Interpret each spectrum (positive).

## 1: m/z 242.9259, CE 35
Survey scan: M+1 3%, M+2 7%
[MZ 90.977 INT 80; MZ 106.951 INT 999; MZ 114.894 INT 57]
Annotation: Likely inorganic or metal-containing ion. Confidence 0.80. Retention time: 0.6 min.

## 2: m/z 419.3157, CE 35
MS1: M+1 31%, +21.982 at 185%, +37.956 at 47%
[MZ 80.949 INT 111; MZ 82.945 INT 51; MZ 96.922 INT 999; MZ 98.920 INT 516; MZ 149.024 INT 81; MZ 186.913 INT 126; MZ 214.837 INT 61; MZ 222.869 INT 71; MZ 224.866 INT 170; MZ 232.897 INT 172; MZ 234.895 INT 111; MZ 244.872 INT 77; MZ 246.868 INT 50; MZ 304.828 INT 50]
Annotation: Ion C26H43O4+, likely [M+H]+ of C26H42O4; structure open. Much of the strong signal is not assigned to this ion. Retention time: 0.6 min.

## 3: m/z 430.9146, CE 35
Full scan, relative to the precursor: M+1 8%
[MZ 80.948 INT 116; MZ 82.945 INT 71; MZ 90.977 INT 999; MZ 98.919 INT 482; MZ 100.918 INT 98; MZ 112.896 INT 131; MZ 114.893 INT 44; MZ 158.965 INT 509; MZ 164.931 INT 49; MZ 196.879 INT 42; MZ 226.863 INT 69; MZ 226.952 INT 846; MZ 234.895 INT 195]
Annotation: Reads as salt cluster ion (C6H6O12Na7+). Confidence 0.84. Retention time: 0.6 min.

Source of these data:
Species: Vibrio cholerae
Acquired on: Thermo Fusion Orbitrap
Strain: N16961 background
Material: bacterial cells
Genotype: wild type
Method: rp pos
Run details: sample source: Bacterial origin
Dataset: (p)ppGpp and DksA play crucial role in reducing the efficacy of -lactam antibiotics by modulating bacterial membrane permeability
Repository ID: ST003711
